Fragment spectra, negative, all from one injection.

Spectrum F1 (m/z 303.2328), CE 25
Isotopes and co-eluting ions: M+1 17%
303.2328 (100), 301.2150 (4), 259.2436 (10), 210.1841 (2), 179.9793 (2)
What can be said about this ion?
Ion C20H31O2-, likely [M-H]- of C20H32O2; structure open. RT = 377 s.
Annotated peaks: 259.2436: C19H31- loss of CO2; 303.2328: C20H31O2- precursor

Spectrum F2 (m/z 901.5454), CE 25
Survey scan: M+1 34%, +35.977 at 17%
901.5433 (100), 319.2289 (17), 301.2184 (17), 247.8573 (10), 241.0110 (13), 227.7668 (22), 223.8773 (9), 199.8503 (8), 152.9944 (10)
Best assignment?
Tentative composition C47H82O14P-. RT = 377 s

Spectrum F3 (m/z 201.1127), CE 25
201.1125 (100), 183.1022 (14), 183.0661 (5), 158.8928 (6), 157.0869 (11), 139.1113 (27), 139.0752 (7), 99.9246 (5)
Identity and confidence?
Tentative composition C10H17O4-. The spectrum may be mixed. RT = 378 s

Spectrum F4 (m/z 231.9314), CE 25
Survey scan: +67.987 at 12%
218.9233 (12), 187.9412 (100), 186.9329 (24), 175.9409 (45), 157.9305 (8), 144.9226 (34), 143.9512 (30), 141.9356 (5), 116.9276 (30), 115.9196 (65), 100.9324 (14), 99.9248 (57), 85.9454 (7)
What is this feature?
Reads as inorganic or metal-containing ion. RT = 378 s

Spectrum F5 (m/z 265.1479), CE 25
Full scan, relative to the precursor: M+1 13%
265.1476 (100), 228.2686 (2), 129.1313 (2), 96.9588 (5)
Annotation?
Tentative composition C12H25O4S-. RT = 380 s

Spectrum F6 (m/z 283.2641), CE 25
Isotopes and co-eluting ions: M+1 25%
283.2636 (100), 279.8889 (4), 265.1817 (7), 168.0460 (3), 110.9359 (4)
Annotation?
Tentative composition C18H35O2-. Possibly formed in the source. RT = 380 s

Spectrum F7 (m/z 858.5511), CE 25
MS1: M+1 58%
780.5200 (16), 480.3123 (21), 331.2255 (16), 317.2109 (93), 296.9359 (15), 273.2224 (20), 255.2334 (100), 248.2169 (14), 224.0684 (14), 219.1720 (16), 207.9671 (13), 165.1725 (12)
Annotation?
Probably PC 36:4;O2, C44H80NO10P, as [M+HCOO]-. RT = 380 s

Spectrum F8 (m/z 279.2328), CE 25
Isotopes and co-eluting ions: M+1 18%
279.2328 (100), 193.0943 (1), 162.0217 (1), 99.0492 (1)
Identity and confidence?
Tentative composition C18H31O2-. Possibly formed in the source. RT = 381 s

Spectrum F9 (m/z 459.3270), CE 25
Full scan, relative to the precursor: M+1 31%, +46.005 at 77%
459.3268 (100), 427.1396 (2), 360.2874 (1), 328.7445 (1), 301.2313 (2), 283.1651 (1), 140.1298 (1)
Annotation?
Tentative composition C32H43O2-. This ion alone may not settle the call. RT = 382 s

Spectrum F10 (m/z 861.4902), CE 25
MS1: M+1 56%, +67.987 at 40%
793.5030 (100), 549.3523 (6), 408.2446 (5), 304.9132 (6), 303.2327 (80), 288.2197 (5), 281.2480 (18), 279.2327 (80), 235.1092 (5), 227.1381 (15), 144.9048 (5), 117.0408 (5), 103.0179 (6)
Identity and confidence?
Tentative composition C45H75NaO12P-. This ion alone may not settle the call. RT = 382 s.
Annotated peaks: 279.2327: C18H31O2-; 281.2480: C18H33O2-; 303.2327: C20H31O2-; 549.3523: C26H55NaO8P-; 793.5030: C44H74O10P- loss of CHNaO2

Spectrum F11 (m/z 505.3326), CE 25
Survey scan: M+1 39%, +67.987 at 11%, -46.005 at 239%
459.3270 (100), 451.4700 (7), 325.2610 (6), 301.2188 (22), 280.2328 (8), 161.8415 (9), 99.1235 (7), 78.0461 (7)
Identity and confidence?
Tentative composition C33H45O4-. This scan alone may not settle the call. RT = 383 s.
Annotated peaks: 459.3270: C32H43O2- loss of CH2O2

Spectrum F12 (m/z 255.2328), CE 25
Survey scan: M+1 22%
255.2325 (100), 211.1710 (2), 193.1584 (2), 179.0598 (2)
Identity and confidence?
Ion formula C16H31O2-; adduct and structure open. Possibly formed in the source. RT = 384 s

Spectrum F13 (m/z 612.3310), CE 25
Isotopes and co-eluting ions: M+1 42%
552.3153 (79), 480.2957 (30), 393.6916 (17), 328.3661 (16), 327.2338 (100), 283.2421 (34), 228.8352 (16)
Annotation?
Probably LPC 22:6, C30H50NO7P, as [M+HCOO]-. RT = 384 s

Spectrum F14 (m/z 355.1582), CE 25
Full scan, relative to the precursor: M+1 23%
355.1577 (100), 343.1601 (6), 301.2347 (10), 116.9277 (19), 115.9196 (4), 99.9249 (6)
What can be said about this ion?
Probably not a sample metabolite as such: iron adduct ion, FeC17H31O4-. RT = 385 s

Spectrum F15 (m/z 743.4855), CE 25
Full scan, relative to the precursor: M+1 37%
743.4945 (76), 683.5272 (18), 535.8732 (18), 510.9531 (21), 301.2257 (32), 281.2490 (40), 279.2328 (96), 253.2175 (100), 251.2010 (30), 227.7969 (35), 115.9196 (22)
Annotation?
Ranked ion formulas (unconfirmed): C42H67N2O9-, score 0.44. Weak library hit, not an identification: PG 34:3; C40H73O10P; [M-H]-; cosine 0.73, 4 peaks. RT = 385 s

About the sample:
Organism or sample type: Mus musculus
Mass spectrometer: Thermo Q Exactive Plus Orbitrap
Study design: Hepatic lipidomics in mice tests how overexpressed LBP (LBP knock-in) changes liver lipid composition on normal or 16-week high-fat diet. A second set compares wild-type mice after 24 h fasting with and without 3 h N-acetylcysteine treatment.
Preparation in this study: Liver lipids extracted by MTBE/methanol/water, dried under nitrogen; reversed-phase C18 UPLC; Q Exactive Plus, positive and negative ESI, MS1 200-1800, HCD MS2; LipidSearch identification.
Treatment: 24 h fasting, no NAC
Genotype: wild type
Material: liver
Method: negative mode, reversed phase C18
Project: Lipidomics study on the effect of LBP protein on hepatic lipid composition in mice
